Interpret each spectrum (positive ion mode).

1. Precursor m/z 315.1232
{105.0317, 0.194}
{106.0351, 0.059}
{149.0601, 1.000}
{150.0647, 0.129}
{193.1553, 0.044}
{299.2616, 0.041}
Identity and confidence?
C18H19O5+; most likely C18H18O5 as [M+H]+. No structure assigned. This scan alone may not settle the call. Eluted at 421 s.
Annotated peaks: 149.0601: C9H9O2+ (loss of C9H10O3)
Structure candidates for C18H18O5 [M+H]+, most likely first: Diethylene glycol dibenzoate, O=C(OCCOCCOC(=O)c1ccccc1)c1ccccc1: 35% | none of these: 65%

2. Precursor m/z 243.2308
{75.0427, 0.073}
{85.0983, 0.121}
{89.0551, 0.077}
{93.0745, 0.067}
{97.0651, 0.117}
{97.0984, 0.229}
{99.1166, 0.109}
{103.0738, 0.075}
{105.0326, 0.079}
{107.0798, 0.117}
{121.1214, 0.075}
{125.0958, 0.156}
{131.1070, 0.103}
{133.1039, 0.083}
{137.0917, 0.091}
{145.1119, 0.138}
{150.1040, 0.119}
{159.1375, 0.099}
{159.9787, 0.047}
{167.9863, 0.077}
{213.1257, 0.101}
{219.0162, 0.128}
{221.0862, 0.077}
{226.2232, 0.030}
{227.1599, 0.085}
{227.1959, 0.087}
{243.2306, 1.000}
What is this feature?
Tentative composition C15H31O2+. This scan alone may not settle the call. Eluted at 447 s.

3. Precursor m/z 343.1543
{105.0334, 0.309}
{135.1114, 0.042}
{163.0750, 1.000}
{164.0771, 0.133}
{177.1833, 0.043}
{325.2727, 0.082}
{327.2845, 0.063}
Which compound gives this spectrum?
[M+H]+ of C20H22O5; a weak lead is Di(propylene glycol) dibenzoate, CC(COCC(C)OC(=O)c1ccccc1)OC(=O)c1ccccc1 or something close to it. This scan alone may not settle the call. Eluted at 434 s.
Annotated peaks: 105.0334: C7H5O+ | 163.0750: C10H11O2+ (loss of C10H12O3)
Structure candidates for C20H22O5 [M+H]+, most likely first: Di(propylene glycol) dibenzoate, CC(COCC(C)OC(=O)c1ccccc1)OC(=O)c1ccccc1: 39% | 2-(2-benzoyloxypropoxy)propyl benzoate, CC(COC(=O)c1ccccc1)OCC(C)OC(=O)c1ccccc1: 7% | 3-(3-benzoyloxypropoxy)propyl benzoate, O=C(OCCCOCCCOC(=O)c1ccccc1)c1ccccc1: 7% | none of these: 47%

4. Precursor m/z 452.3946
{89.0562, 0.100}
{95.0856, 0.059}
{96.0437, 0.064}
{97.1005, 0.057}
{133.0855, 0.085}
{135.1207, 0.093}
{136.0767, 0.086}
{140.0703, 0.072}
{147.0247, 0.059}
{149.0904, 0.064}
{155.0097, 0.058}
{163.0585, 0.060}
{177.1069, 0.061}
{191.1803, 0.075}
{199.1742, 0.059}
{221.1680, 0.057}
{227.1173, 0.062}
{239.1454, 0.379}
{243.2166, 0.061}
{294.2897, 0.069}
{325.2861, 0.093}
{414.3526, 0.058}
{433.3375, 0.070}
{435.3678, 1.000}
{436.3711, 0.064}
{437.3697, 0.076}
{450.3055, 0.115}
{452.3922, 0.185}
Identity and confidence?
Tentative composition C24H54NO6+. This scan alone may not settle the call. Eluted at 436 s.
Annotated peaks: 95.0856: C7H11+ | 97.1005: C7H13+ | 163.0585: C6H11O5+ | 435.3678: C24H51O6+ (loss of NH3) | 452.3922: C24H54NO6+ (precursor)
Structure candidates for C24H50O6 [M+NH4]+, most likely first: CCCCCCCCCCCCCCOCCOCCOCCOCCOCCO: 26% | none of these: 74%

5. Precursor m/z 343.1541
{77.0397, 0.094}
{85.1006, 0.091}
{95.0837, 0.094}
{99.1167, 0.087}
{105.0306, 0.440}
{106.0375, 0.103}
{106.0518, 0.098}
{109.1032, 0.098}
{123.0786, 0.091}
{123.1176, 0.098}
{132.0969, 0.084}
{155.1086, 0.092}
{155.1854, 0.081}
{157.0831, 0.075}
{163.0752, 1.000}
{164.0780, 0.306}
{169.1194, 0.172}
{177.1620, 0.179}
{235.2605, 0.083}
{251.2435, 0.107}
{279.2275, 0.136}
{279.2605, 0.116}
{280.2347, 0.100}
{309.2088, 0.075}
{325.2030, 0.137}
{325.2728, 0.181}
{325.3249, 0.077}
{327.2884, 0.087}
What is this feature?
[M+H]+ of C20H22O5; probably Di(propylene glycol) dibenzoate, CC(COCC(C)OC(=O)c1ccccc1)OC(=O)c1ccccc1 or a near isomer. Much of the strong signal is not assigned to this ion. Eluted at 454 s.

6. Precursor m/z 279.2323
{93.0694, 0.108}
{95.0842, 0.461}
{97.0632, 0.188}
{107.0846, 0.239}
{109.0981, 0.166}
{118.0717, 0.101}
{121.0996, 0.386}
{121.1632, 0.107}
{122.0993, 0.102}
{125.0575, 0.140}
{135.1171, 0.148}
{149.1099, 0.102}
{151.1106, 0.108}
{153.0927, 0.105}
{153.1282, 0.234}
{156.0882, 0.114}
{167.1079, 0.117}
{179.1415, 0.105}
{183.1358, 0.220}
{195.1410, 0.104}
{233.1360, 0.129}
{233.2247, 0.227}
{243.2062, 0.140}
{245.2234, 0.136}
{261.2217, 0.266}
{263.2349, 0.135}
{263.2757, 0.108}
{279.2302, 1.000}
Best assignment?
Ion formula C18H31O2+; adduct and structure open. Eluted at 391 s.

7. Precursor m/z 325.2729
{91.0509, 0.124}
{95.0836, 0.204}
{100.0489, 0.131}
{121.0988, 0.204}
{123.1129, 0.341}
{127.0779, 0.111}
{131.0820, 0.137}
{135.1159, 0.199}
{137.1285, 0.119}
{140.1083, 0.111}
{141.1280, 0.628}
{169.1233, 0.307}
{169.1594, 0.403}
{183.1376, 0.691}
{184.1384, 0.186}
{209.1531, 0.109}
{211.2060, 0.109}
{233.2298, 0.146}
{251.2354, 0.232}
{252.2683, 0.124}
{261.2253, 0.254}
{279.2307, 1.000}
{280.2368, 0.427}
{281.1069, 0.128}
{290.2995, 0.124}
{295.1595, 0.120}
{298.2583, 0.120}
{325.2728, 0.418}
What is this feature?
C20H37O3+; most likely C20H36O3 as [M+H]+. No structure assigned. Eluted at 455 s.

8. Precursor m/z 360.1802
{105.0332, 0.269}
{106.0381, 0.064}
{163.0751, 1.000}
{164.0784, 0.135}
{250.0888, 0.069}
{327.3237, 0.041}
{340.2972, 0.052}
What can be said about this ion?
Ion formula C20H26NO5+; adduct and structure open. This scan alone may not settle the call. Eluted at 445 s.
Annotated peaks: 105.0332: C7H5O+ | 163.0751: C10H11O2+ (loss of C10H15NO3)

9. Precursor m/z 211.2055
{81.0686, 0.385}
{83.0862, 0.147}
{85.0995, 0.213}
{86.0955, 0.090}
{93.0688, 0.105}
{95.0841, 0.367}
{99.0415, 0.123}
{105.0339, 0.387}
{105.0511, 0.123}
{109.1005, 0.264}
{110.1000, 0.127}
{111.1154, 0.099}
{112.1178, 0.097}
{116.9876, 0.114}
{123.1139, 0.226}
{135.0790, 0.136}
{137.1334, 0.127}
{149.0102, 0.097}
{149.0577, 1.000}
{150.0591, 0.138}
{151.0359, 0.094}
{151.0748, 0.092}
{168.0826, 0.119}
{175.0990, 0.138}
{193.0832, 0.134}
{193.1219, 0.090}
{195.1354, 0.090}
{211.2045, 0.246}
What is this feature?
Ion formula C14H27O+; adduct and structure open. This scan alone may not settle the call. Much of the strong signal is not assigned to this ion. Eluted at 426 s.

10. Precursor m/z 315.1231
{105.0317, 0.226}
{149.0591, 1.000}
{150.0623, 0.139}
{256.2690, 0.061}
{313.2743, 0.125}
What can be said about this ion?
C18H19O5+; most likely C18H18O5 as [M+H]+. No structure assigned. This scan alone may not settle the call. Eluted at 433 s.
Annotated peaks: 149.0591: C9H9O2+ (loss of C9H10O3)
Structure candidates for C18H18O5 [M+H]+, most likely first: Diethylene glycol dibenzoate, O=C(OCCOCCOC(=O)c1ccccc1)c1ccccc1: 31% | none of these: 69%

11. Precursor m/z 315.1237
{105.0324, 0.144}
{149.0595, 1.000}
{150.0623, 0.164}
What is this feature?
C18H19O5+; most likely C18H18O5 as [M+H]+. No structure assigned. This scan alone may not settle the call. Eluted at 423 s.
Annotated peaks: 105.0324: C7H5O+ | 149.0595: C9H9O2+ (loss of C9H10O3)
Structure candidates for C18H18O5 [M+H]+, most likely first: Diethylene glycol dibenzoate, O=C(OCCOCCOC(=O)c1ccccc1)c1ccccc1: 35% | none of these: 65%

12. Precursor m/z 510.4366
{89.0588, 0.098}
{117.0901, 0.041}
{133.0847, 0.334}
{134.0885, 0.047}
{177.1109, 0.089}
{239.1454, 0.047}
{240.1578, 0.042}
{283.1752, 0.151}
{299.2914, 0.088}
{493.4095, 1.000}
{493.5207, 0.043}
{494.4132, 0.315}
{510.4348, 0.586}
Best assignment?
[M+NH4]+ of C27H56O7; a weak lead is CCCCCCCCCCCCCCCOCCOCCOCCOCCOCCOCCO or something close to it. Class: Organooxygen compounds. Eluted at 468 s.
Annotated peaks: 117.0901: C6H13O2+ | 240.1578: C13H22NO3+ | 283.1752: C12H27O7+ | 493.4095: C27H57O7+ (loss of NH3) | 510.4348: C27H60NO7+ (precursor)
Structure candidates for C27H56O7 [M+NH4]+, most likely first: CCCCCCCCCCCCCCCOCCOCCOCCOCCOCCOCCO: 60% | none of these: 40%

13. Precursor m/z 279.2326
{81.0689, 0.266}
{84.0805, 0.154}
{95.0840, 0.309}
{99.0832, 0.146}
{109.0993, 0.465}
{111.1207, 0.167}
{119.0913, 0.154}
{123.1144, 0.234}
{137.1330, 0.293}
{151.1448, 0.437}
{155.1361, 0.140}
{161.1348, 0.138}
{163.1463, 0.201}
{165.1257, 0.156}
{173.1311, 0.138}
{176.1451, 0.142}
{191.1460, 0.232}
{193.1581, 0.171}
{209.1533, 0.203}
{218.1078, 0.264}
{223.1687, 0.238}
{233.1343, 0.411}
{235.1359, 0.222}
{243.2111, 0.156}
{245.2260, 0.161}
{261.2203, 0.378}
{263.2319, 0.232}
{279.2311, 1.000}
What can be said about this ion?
Precursor loses H2O to 261.2203, 2 H2O to 243.2111, C4H8 to 223.1687. Small ions: 81.0689 C6H9+. Eluted at 366 s.

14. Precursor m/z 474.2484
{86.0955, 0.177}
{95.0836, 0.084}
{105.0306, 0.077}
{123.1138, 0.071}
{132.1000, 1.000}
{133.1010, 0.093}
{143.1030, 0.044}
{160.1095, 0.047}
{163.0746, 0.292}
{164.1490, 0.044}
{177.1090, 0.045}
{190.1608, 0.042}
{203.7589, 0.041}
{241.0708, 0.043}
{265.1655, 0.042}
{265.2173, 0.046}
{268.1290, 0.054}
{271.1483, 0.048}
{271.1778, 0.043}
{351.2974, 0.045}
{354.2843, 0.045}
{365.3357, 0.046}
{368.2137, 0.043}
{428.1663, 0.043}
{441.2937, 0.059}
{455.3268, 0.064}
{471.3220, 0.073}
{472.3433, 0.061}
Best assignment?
Tentative composition C26H36NO7+. Eluted at 373 s.

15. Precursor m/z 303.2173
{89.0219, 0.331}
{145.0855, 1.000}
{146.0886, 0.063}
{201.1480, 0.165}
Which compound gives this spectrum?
Tentative composition C16H31O5+. This scan alone may not settle the call. Eluted at 406 s.
Annotated peaks: 145.0855: C7H13O3+ (loss of C9H18O2) | 201.1480: C11H21O3+ (loss of C5H10O2)

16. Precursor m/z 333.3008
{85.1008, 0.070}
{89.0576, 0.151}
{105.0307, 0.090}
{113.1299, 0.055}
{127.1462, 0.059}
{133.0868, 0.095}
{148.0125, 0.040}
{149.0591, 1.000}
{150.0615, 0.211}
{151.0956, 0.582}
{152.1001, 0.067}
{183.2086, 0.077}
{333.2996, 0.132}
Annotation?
Ion formula C19H41O4+; adduct and structure open. This scan alone may not settle the call. Eluted at 415 s.

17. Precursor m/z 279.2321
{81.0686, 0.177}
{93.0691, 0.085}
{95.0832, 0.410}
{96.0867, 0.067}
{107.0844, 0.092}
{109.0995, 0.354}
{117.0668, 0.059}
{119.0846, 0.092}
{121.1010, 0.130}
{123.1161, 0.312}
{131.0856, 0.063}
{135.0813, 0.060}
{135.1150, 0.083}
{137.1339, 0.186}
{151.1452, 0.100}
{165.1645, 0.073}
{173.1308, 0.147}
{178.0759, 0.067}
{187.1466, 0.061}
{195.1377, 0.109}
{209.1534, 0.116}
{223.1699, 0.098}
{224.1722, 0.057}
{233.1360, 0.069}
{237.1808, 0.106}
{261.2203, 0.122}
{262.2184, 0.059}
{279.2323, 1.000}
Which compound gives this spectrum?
Ion formula C18H31O2+; adduct and structure open. This scan alone may not settle the call. Eluted at 358 s.

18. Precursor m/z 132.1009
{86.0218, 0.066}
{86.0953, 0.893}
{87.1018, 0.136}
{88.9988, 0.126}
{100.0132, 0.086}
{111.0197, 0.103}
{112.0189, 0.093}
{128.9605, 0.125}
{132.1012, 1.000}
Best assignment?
Precursor loses CH2O2 to 86.0953. Small ions: 86.0953 C5H12N+. Eluted at 474 s.

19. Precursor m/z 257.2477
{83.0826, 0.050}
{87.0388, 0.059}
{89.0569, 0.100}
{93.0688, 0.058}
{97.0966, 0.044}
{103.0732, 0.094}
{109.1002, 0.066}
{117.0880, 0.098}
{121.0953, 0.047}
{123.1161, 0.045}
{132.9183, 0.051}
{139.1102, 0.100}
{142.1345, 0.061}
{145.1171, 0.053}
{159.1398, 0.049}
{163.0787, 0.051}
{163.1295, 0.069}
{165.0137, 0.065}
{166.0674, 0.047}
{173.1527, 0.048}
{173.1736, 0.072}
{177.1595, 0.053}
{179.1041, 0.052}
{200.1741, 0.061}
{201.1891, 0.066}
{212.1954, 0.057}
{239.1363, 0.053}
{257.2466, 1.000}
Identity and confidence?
Tentative composition C16H33O2+. Eluted at 466 s.

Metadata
Source: Homo sapiens
Mass spectrometer: maXis
Preparation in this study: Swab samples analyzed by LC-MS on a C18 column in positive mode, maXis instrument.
This injection: method: C18 column, positive mode, maXis; material: skin swab, chest
Title: Surferbiome London
Repository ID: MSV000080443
